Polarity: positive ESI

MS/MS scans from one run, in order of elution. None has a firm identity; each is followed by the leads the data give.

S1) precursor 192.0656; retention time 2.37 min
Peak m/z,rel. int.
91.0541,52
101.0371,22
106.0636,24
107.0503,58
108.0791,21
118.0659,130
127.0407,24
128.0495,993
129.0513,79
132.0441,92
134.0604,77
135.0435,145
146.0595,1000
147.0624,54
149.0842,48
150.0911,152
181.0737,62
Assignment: Likely (2-oxo-2,3-dihydro-1H-indol-3-yl)acetic acid, O=C(O)CC1C(O)=Nc2ccccc21 (C10H9NO3, [M+H]+). Likely class: Indoles and derivatives. Confidence 0.86.
Fragment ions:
  91.0541 = C7H7+ benzyl/tropylium
  118.0659 = C8H8N+ loss of C2H2O3
  128.0495 = C9H6N+ loss of CH2O2 + H2O
  132.0441 = C8H6NO+ loss of C2H4O2
  134.0604 = C8H8NO+ loss of C2H2O2
  135.0435 = C8H7O2+ loss of C2H3NO
  146.0595 = C9H8NO+ loss of CH2O2
Possible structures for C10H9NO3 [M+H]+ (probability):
  86% (2-oxo-2,3-dihydro-1H-indol-3-yl)acetic acid, O=C(O)CC1C(O)=Nc2ccccc21
  14% not listed

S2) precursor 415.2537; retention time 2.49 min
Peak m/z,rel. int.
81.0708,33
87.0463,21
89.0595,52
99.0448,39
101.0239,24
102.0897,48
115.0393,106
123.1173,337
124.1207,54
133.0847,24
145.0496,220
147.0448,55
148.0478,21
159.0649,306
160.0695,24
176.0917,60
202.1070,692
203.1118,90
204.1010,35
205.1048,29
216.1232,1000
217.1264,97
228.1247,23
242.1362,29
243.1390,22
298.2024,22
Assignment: Ion formula C18H39O10+; adduct and structure open. This scan alone may not settle the call. Some main peaks are unassigned, so the spectrum may be mixed.

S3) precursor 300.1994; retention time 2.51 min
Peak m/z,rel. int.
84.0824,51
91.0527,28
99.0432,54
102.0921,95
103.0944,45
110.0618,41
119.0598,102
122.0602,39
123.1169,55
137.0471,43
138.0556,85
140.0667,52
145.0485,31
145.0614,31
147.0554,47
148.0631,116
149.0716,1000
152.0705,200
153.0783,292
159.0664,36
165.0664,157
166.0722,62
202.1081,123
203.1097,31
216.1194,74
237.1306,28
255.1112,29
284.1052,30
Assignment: By mass alone: 123.1169 C9H15+.

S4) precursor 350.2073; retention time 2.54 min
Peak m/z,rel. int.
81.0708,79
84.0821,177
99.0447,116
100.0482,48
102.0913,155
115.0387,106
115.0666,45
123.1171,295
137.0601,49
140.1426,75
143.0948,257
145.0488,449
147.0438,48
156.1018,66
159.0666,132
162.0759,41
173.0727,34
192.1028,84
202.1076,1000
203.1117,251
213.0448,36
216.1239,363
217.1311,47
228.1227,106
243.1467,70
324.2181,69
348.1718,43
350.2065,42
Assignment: By mass alone: 159.0666 C8H7N4+, 156.1018 C8H14NO2+, 123.1171 C9H15+, 115.0387 C5H7O3+, 102.0913 C5H12NO+, 99.0447 C5H7O2+. Tentative formulas, best first: C18H28N3O4+ 0.20.

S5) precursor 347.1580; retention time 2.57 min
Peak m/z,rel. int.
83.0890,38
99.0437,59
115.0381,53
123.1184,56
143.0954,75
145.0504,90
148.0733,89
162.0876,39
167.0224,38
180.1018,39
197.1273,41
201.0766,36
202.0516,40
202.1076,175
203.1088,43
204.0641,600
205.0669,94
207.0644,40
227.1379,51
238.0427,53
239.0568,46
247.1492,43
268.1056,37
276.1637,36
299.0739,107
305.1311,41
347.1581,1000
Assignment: Ion formula probably C16H24N2NaO5+. Another ion of the same compound would help confirm this. Confidence 0.51.
Fragment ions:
  99.0437 = C5H7O2+
  145.0504 = C6H9O4+
  148.0733 = C7H11NNaO+ loss of C9H13NO4
  180.1018 = C10H14NO2+ loss of C6H10NNaO3
  201.0766 = C9H13O5+ loss of C7H11N2Na
  202.1076 = C9H16NO4+ loss of C7H8NNaO
  204.0641 = C9H11NNaO3+ loss of C7H13NO2
  207.0644 = C11H11O4+ loss of C5H13N2NaO
  347.1581 = C16H24N2NaO5+ precursor

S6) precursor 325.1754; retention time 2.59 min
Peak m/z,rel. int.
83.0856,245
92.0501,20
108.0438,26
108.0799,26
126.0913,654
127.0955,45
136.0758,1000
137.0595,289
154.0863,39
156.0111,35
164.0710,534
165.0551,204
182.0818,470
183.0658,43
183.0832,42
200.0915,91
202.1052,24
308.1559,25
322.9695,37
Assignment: Ion formula probably C16H25N2O5+. Confidence 0.58.
Fragment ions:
  83.0856 = C6H11+
  126.0913 = C7H12NO+ loss of C9H13NO4
  136.0758 = C8H10NO+ loss of C8H15NO4
  137.0595 = C8H9O2+ loss of C8H16N2O3
  164.0710 = C9H10NO2+ loss of C7H15NO3
  165.0551 = C9H9O3+ loss of C7H16N2O2
  182.0818 = C9H12NO3+ loss of C7H13NO2
  183.0658 = C9H11O4+ loss of C7H14N2O
  200.0915 = C9H14NO4+ loss of C7H11NO

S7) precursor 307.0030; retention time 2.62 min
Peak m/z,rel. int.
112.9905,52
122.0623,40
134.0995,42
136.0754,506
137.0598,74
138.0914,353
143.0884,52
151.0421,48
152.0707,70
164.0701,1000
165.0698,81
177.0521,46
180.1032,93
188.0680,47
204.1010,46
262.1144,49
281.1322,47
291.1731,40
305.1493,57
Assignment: Ion formula probably C20H3O4+. Possibly formed in the source. Some main peaks are unassigned, so the spectrum may be mixed.

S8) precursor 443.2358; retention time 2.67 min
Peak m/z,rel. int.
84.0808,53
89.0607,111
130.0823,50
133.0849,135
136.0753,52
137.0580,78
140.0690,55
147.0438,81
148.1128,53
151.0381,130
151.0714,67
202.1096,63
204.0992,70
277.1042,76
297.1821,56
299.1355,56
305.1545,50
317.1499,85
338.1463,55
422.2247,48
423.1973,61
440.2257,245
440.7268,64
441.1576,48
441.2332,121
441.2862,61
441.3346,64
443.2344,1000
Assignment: By mass alone: 148.1128 C10H14N+, 84.0808 C5H10N+. Often a marker: 84.0808 (lysine or pipecolate immonium); isomers are possible.

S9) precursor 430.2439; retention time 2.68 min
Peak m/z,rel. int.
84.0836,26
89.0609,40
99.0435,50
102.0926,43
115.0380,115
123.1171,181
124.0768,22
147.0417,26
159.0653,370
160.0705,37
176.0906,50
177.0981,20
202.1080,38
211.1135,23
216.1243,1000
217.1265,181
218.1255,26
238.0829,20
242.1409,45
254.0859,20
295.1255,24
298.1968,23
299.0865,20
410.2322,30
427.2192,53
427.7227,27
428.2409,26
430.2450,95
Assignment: By mass alone: 159.0653 C7H11O4+, 123.1171 C9H15+.

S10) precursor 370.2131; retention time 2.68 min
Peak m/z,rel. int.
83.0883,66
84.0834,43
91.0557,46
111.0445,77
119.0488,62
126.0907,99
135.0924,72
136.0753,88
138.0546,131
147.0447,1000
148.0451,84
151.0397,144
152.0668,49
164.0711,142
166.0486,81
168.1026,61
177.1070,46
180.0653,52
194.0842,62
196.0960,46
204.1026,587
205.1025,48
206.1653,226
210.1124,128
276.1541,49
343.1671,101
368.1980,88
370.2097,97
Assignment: Ion C21H28N3O3+, likely [M+H]+ of C21H27N3O3; structure open. This scan alone may not settle the call. Confidence 0.85.
Fragment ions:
  111.0445 = C6H7O2+
  119.0488 = C8H7O+
  126.0907 = C7H12NO+
  135.0924 = C8H11N2+
  136.0753 = C8H10NO+
  138.0546 = C7H8NO2+
  147.0447 = C9H7O2+
  151.0397 = C8H7O3+
  164.0711 = C9H10NO2+
  168.1026 = C9H14NO2+
  180.0653 = C9H10NO3+ loss of C12H18N2
  196.0960 = C10H14NO3+ loss of C11H14N2
  204.1026 = C12H14NO2+ loss of C9H14N2O
  206.1653 = C12H20N3+ loss of C9H8O3
  210.1124 = C11H16NO3+ loss of C10H12N2
  370.2097 = C21H28N3O3+ precursor

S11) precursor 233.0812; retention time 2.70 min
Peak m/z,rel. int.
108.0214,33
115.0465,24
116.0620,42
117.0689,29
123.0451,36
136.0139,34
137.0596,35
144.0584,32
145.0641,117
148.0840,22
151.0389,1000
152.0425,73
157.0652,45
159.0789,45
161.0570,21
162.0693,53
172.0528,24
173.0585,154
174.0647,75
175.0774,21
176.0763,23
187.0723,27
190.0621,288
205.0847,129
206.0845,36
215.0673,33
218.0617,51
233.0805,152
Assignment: Ion formula probably C13H13O4+. Another ion of the same compound would help confirm this. Confidence 0.76.
Fragment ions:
  145.0641 = C10H9O+ loss of C3H4O3
  151.0389 = C8H7O3+ loss of C5H6O
  157.0652 = C11H9O+ loss of C2H4O3
  190.0621 = C11H10O3+•
  233.0805 = C13H13O4+ precursor

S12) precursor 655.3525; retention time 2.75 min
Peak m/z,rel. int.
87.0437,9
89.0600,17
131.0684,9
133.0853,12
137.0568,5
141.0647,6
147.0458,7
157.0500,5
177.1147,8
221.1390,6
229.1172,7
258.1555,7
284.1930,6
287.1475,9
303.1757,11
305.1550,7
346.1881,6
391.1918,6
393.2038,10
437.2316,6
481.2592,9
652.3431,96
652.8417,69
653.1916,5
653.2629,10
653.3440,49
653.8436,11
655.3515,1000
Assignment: By mass alone: 157.0500 C7H9O4+, 89.0600 C4H9O2+, 87.0437 C4H7O2+. Often a marker: 89.0600 (polyethylene glycol unit); isomers are possible.

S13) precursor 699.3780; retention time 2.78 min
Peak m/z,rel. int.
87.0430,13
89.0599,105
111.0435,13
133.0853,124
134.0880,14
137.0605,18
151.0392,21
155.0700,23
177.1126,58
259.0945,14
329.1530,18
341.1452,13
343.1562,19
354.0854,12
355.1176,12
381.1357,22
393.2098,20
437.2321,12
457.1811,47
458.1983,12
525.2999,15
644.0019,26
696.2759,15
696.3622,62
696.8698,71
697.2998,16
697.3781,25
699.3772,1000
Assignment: Ion formula probably C30H60NaO16+. Confidence 0.54.
Fragment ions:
  89.0599 = C4H9O2+
  111.0435 = C6H7O2+
  133.0853 = C6H13O3+
  137.0605 = C8H9O2+
  151.0392 = C8H7O3+
  155.0700 = C8H11O3+
  177.1126 = C8H17O4+
  329.1530 = C23H21O2+
  341.1452 = C13H25O10+
  355.1176 = C20H19O6+
  381.1357 = C13H26NaO11+
  393.2098 = C16H34NaO9+
  699.3772 = C30H60NaO16+ precursor

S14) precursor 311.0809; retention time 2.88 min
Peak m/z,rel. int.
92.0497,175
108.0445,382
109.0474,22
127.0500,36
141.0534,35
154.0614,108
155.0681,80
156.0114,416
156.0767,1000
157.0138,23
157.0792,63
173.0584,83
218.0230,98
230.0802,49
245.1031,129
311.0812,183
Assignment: Likely Sulfadimethoxine, COc1cc(NS(=O)(=O)c2ccc(N)cc2)nc(OC)n1 (C12H14N4O4S, [M+H]+). Likely class: Benzene and substituted derivatives. Confidence 0.79.
Fragment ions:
  92.0497 = C6H6N+
  108.0445 = C6H6NO+
  154.0614 = C6H8N3O2+ loss of C6H7NO2S
  156.0114 = C6H6NO2S+ loss of C6H9N3O2
  156.0767 = C6H10N3O2+ loss of C6H5NO2S
  218.0230 = C6H8N3O4S+ loss of C6H7N
  245.1031 = C12H13N4O2+ loss of H2O2S
  311.0812 = C12H15N4O4S+ precursor
Possible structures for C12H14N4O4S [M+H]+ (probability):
  79% Sulfadimethoxine, COc1cc(NS(=O)(=O)c2ccc(N)cc2)nc(OC)n1
  9% sulphamoprine, COc1cc(OC)nc(NS(=O)(=O)c2ccc(N)cc2)n1
  5% Sulfadoxine, COc1ncnc(NS(=O)(=O)c2ccc(N)cc2)c1OC
  7% not listed

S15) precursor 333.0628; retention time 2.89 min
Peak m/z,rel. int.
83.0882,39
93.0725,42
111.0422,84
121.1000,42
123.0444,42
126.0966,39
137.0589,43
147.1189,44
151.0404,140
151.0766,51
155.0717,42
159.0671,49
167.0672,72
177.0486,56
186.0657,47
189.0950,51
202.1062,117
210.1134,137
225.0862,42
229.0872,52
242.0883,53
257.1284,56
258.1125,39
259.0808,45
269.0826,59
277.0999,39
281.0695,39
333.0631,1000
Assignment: Ion formula probably C12H14N4NaO4S+. This scan alone may not settle the call.
